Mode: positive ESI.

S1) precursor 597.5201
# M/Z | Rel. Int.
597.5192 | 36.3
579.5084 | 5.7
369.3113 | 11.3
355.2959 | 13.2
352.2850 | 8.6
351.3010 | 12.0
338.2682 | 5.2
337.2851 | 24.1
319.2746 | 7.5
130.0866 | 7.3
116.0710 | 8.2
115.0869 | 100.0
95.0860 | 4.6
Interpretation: Likely formula C35H68N2O5 ([M+H]+, ion C35H69N2O5+). Likely class: Carboxylic acids and derivatives. RT 11.0 min.
Ranked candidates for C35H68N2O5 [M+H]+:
- CCCCCCCCCCCCC(CC(=O)NC(CCCN)C(=O)O)OC(=O)CCCCCCCCCCCC(C)C (in silico) (0.10)
- CC(C)CCCCCCCCCCCC(=O)OC(CCCCCCCCCC(C)C)CC(=O)NC(CCCN)C(=O)O (in silico) (0.05)
- CCCCCCCCCCCCCCC(=O)OC(CCCCCCC)CCCCCCC(=O)NC(CCCN)C(=O)O (0.03)
- 5-amino-2-(9-undecanoyloxynonadecanoylamino)pentanoic acid, CCCCCCCCCCC(=O)OC(CCCCCCCCCC)CCCCCCCC(=O)NC(CCCN)C(=O)O (0.03)
- none of these (0.79)
Peaks:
- 597.5192 precursor
- 579.5084 C35H67N2O4+
- 369.3113 C21H41N2O3+
- 355.2959 C20H39N2O3+
- 352.2850 C21H38NO3+
- 351.3010 C21H39N2O2+
- 338.2682 C20H36NO3+
- 337.2851 C20H37N2O2+
- 319.2746 C20H35N2O+
- 130.0866 C6H12NO2+
- 116.0710 C5H10NO2+
- 115.0869 C5H11N2O+
- 95.0860 C7H11+

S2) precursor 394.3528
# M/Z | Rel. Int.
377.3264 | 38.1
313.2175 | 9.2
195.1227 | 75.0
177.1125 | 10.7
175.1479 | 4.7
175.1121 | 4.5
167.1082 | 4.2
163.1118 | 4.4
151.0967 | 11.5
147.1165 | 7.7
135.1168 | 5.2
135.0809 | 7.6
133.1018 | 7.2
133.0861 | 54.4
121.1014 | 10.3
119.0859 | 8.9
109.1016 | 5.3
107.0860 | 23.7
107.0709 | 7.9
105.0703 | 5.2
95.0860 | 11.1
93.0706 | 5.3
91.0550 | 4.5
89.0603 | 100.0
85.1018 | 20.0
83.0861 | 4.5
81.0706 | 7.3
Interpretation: Tentative composition C21H48NO5+. This ion alone may not settle the call. RT 11.1 min.
Peaks:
- 377.3264 C21H45O5+
- 195.1227 C8H19O5+
- 175.1479 C13H19+
- 163.1118 C11H15O+
- 151.0967 C6H15O4+
- 147.1165 C11H15+
- 135.1168 C10H15+
- 135.0809 C9H11O+
- 133.1018 C10H13+
- 121.1014 C9H13+
- 119.0859 C9H11+
- 109.1016 C8H13+
- 107.0860 C8H11+
- 107.0709 C4H11O3+
- 105.0703 C8H9+
- 95.0860 C7H11+
- 93.0706 C7H9+
- 91.0550 C7H7+
- 85.1018 C6H13+
- 83.0861 C6H11+
- 81.0706 C6H9+

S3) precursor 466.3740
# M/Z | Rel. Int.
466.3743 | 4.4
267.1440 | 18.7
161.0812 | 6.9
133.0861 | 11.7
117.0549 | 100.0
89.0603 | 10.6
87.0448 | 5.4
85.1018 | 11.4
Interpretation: [M+NH4]+ of C24H48O7; a weak lead is CCCCCCCCCCCCCOCCOCCOCCOCCOCC(=O)OC or something close to it. Likely class: Carboxylic acids and derivatives. RT 11.1 min.
Ranked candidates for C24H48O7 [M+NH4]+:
- CCCCCCCCCCCCCOCCOCCOCCOCCOCC(=O)OC (0.62)
- none of these (0.38)
Peaks:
- 466.3743 precursor
- 267.1440 C11H23O7+
- 161.0812 C7H13O4+
- 117.0549 C5H9O3+
- 87.0448 C4H7O2+
- 85.1018 C6H13+

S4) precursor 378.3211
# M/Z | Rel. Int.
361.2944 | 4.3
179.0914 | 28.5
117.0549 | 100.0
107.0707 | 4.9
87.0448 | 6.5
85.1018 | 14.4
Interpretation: [M+NH4]+ of C20H40O5; a weak lead is methyl 2-[2-(2-tridecoxyethoxy)ethoxy]acetate, CCCCCCCCCCCCCOCCOCCOCC(=O)OC or something close to it. RT 11.1 min.
Ranked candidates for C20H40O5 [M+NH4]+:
- methyl 2-[2-(2-tridecoxyethoxy)ethoxy]acetate, CCCCCCCCCCCCCOCCOCCOCC(=O)OC (0.54)
- none of these (0.46)
Peaks:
- 361.2944 C20H41O5+
- 179.0914 C7H15O5+
- 117.0549 C5H9O3+
- 107.0707 C4H11O3+
- 87.0448 C4H7O2+
- 85.1018 C6H13+

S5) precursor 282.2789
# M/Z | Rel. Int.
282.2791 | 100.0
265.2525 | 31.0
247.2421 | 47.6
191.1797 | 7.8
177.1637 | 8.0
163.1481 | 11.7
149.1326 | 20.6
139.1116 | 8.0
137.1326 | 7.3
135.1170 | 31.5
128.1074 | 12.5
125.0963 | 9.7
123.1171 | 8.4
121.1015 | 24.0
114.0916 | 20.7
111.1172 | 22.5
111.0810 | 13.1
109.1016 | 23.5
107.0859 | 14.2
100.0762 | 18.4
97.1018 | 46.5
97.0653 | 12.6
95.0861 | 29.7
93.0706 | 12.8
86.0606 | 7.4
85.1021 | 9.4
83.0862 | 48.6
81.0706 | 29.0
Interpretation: A weak lead: FA 18:1 amide, C18H35NO, [M+H]+. RT 11.2 min.
Peaks:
- 282.2791 precursor
- 265.2525 C18H33O+
- 247.2421 C18H31+
- 149.1326 C11H17+
- 139.1116 C9H15O+
- 137.1326 C10H17+
- 135.1170 C10H15+
- 128.1074 C7H14NO+
- 125.0963 C8H13O+
- 123.1171 C9H15+
- 121.1015 C9H13+
- 114.0916 C6H12NO+
- 111.1172 C8H15+
- 111.0810 C7H11O+
- 109.1016 C8H13+
- 107.0859 C8H11+
- 100.0762 C5H10NO+
- 97.1018 C7H13+
- 97.0653 C6H9O+
- 95.0861 C7H11+
- 93.0706 C7H9+
- 86.0606 C4H8NO+
- 85.1021 C6H13+
- 83.0862 C6H11+
- 81.0706 C6H9+

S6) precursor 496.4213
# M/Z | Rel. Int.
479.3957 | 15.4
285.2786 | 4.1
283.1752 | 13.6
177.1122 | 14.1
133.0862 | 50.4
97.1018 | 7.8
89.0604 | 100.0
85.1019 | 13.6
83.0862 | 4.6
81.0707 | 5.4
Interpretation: [M+NH4]+ of C26H54O7; a weak lead is 3,6,9,12,15,18-Hexaoxadotriacontan-1-ol, CCCCCCCCCCCCCCOCCOCCOCCOCCOCCOCCO or something close to it. Likely class: Organooxygen compounds. RT 11.3 min.
Ranked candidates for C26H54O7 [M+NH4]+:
- 3,6,9,12,15,18-Hexaoxadotriacontan-1-ol, CCCCCCCCCCCCCCOCCOCCOCCOCCOCCOCCO (0.58)
- none of these (0.42)
Peaks:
- 479.3957 C26H55O7+
- 283.1752 C12H27O7+
- 97.1018 C7H13+
- 85.1019 C6H13+
- 83.0862 C6H11+
- 81.0707 C6H9+

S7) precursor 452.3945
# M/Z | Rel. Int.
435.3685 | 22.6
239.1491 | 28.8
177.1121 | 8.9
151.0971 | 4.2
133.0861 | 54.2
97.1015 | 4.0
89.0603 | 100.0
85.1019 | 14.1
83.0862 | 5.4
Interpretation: Likely CCCCCCCCCCCCCCOCCOCCOCCOCCOCCO or a close isomer (C24H50O6, [M+NH4]+). RT 11.3 min.
Ranked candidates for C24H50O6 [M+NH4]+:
- CCCCCCCCCCCCCCOCCOCCOCCOCCOCCO (0.73)
- none of these (0.27)
Peaks:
- 435.3685 C24H51O6+
- 239.1491 C10H23O6+
- 151.0971 C6H15O4+
- 97.1015 C7H13+
- 85.1019 C6H13+
- 83.0862 C6H11+

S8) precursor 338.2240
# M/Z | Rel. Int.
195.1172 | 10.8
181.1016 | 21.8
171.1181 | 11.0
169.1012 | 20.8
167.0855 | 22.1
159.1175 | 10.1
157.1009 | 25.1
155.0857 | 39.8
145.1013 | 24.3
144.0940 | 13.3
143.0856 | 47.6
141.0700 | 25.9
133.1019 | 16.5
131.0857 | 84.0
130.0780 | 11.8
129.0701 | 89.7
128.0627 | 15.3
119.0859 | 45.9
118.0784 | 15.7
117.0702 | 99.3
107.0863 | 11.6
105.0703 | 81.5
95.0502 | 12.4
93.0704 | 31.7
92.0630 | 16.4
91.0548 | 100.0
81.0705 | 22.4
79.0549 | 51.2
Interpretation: Fragments with one fitting formula: 169.1012 C13H13+, 159.1175 C12H15+, 157.1009 C12H13+, 155.0857 C12H11+, 145.1013 C11H13+, 143.0856 C11H11+, 141.0700 C11H9+, 133.1019 C10H13+, 131.0857 C10H11+, 129.0701 C10H9+, 119.0859 C9H11+, 117.0702 C9H9+, 105.0703 C8H9+, 93.0704 C7H9+, 91.0548 C7H7+, 81.0705 C6H9+, 79.0549 C6H7+. Often a marker: 91.0548 (benzyl or tropylium); isomers are possible. Formula candidates: C19H33NO2P+ (100% of fragment height). If right, neutral C19H32NO2P, [M+H]+. RT 11.3 min.

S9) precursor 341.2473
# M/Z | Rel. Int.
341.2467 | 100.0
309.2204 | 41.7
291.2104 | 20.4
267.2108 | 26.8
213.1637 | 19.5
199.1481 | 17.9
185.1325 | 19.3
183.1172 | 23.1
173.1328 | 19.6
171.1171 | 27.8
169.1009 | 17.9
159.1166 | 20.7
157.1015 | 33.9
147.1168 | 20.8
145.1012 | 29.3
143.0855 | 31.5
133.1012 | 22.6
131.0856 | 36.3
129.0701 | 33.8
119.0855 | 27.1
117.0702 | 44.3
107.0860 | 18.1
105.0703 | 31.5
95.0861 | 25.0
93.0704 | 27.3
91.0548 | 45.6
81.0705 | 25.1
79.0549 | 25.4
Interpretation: A weak lead: FA 22:6;O methyl ester, C23H34O3, [M+H-H2O]+. RT 11.3 min.
Peaks:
- 341.2467 precursor
- 291.2104 C22H27+
- 267.2108 C20H27+
- 213.1637 C16H21+
- 199.1481 C15H19+
- 185.1325 C14H17+
- 183.1172 C14H15+
- 173.1328 C13H17+
- 171.1171 C13H15+
- 169.1009 C13H13+
- 159.1166 C12H15+
- 157.1015 C12H13+
- 147.1168 C11H15+
- 145.1012 C11H13+
- 143.0855 C11H11+
- 133.1012 C10H13+
- 131.0856 C10H11+
- 129.0701 C10H9+
- 119.0855 C9H11+
- 117.0702 C9H9+
- 107.0860 C8H11+
- 105.0703 C8H9+
- 95.0861 C7H11+
- 93.0704 C7H9+
- 91.0548 C7H7+
- 81.0705 C6H9+
- 79.0549 C6H7+

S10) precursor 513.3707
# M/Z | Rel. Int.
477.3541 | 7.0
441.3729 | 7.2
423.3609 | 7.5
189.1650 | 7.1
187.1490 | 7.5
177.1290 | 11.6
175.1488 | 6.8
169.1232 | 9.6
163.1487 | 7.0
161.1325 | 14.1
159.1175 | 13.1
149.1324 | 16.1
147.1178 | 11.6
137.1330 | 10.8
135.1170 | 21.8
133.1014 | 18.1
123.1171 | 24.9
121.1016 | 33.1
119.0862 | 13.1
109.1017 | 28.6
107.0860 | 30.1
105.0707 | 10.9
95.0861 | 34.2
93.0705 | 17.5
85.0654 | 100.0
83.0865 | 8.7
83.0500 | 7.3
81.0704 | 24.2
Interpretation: Fragments with one fitting formula: 169.1232 C10H17O2+, 163.1487 C12H19+, 161.1325 C12H17+, 159.1175 C12H15+, 149.1324 C11H17+, 137.1330 C10H17+, 135.1170 C10H15+, 133.1014 C10H13+, 123.1171 C9H15+, 121.1016 C9H13+, 119.0862 C9H11+, 109.1017 C8H13+, 107.0860 C8H11+, 95.0861 C7H11+, 93.0705 C7H9+, 85.0654 C5H9O+, 81.0704 C6H9+. RT 11.3 min.

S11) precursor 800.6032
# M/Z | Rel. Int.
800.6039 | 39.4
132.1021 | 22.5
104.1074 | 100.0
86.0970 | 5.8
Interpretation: Tentative composition C48H82NO8+. RT 11.3 min.
Peaks:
- 800.6039 precursor
- 132.1021 C6H14NO2+
- 104.1074 C5H14NO+
- 86.0970 C5H12N+

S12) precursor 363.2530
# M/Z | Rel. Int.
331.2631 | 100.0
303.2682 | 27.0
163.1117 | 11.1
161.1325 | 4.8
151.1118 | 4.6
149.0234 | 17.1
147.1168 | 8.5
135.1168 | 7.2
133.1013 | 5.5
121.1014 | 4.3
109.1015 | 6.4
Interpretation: The ion is C22H35O4+. RT 11.4 min.

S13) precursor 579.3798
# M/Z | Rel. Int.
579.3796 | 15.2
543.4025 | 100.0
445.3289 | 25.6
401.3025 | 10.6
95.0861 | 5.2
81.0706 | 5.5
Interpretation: Mass differences fit HCl to 543.4025. Fragments with one fitting formula: 95.0861 C7H11+, 81.0706 C6H9+. RT 11.4 min.

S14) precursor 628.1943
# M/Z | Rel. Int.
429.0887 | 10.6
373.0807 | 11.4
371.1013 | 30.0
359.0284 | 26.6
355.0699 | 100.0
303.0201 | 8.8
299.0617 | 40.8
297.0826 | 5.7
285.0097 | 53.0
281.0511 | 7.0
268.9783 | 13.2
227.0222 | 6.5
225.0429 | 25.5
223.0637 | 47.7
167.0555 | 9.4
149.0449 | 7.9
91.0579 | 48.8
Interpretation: Likely siloxane background ion. RT 11.4 min.

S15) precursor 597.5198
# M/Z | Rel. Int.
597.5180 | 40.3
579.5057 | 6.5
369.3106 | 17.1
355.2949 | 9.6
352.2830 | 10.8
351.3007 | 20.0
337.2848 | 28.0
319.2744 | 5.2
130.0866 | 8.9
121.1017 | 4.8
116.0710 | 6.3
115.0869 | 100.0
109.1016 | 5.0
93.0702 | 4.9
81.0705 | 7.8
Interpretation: Likely formula C35H68N2O5 ([M+H]+, ion C35H69N2O5+). Likely class: Carboxylic acids and derivatives. RT 11.4 min.
Ranked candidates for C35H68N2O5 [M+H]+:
- CCCCCCCCCCCCC(CC(=O)NC(CCCN)C(=O)O)OC(=O)CCCCCCCCCCCC(C)C (in silico) (0.10)
- CC(C)CCCCCCCCCCCC(=O)OC(CCCCCCCCCC(C)C)CC(=O)NC(CCCN)C(=O)O (in silico) (0.05)
- CCCCCCCCCCCCCCC(=O)OC(CCCCCCC)CCCCCCC(=O)NC(CCCN)C(=O)O (0.03)
- 5-amino-2-(9-undecanoyloxynonadecanoylamino)pentanoic acid, CCCCCCCCCCC(=O)OC(CCCCCCCCCC)CCCCCCCC(=O)NC(CCCN)C(=O)O (0.03)
- none of these (0.79)
Peaks:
- 597.5180 precursor
- 369.3106 C21H41N2O3+
- 355.2949 C20H39N2O3+
- 351.3007 C21H39N2O2+
- 337.2848 C20H37N2O2+
- 319.2744 C20H35N2O+
- 130.0866 C6H12NO2+
- 121.1017 C9H13+
- 116.0710 C5H10NO2+
- 115.0869 C5H11N2O+
- 109.1016 C8H13+
- 93.0702 C7H9+
- 81.0705 C6H9+

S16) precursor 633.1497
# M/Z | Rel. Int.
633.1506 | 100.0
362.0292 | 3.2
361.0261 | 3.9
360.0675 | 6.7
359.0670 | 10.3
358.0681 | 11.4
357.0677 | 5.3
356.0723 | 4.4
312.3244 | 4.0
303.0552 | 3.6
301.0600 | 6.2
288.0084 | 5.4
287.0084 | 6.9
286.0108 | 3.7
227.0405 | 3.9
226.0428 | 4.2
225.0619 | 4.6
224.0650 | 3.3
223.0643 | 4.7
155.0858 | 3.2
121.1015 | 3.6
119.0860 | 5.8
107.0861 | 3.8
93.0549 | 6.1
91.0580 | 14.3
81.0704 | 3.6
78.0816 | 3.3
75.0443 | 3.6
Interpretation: Fragments with one fitting formula: 155.0858 C12H11+, 121.1015 C9H13+, 119.0860 C9H11+, 107.0861 C8H11+, 93.0549 C3H9O3+, 81.0704 C6H9+, 75.0443 C3H7O2+. RT 11.4 min.

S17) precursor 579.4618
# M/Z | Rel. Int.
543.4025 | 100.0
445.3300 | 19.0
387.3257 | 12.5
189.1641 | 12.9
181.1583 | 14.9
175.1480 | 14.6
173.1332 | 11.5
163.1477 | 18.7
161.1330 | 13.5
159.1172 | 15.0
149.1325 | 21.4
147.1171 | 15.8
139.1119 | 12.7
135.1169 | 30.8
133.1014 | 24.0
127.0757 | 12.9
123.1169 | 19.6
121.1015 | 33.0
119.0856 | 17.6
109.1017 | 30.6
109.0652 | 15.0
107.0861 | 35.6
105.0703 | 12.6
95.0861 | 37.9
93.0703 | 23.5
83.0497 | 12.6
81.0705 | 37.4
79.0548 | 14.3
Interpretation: Likely formula C35H62O6 ([M+H]+, ion C35H63O6+). RT 11.5 min.
Peaks:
- 387.3257 C26H43O2+
- 189.1641 C14H21+
- 181.1583 C12H21O+
- 175.1480 C13H19+
- 173.1332 C13H17+
- 163.1477 C12H19+
- 161.1330 C12H17+
- 159.1172 C12H15+
- 149.1325 C11H17+
- 147.1171 C11H15+
- 139.1119 C9H15O+
- 135.1169 C10H15+
- 133.1014 C10H13+
- 127.0757 C7H11O2+
- 123.1169 C9H15+
- 121.1015 C9H13+
- 119.0856 C9H11+
- 109.1017 C8H13+
- 109.0652 C7H9O+
- 107.0861 C8H11+
- 105.0703 C8H9+
- 95.0861 C7H11+
- 93.0703 C7H9+
- 83.0497 C5H7O+
- 81.0705 C6H9+
- 79.0548 C6H7+

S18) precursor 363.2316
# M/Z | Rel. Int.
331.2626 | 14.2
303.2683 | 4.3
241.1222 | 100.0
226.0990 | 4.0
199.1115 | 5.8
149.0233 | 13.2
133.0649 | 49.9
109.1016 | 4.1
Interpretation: Formula candidates: C25H31O2+ (79% of fragment height). If C25H31O2+: main product ions: 241.1222 C16H17O2+, 199.1115 C14H15O+, 133.0649 C9H9O+, 109.1016 C8H13+. RT 11.5 min.

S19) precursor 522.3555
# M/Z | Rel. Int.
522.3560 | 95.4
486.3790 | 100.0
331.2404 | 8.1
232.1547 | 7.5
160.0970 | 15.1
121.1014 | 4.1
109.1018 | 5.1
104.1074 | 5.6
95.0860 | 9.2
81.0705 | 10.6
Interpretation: Mass differences fit HCl to 486.3790. Fragments with one fitting formula: 160.0970 C7H14NO3+, 109.1018 C8H13+, 104.1074 C5H14NO+, 95.0860 C7H11+, 81.0705 C6H9+. RT 11.7 min.

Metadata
Study organism: Lingulodinium
MS platform: Q Exactive
Setting: coastal pier, red tide bloom
Material: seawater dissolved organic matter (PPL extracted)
Method: positive mode
Project: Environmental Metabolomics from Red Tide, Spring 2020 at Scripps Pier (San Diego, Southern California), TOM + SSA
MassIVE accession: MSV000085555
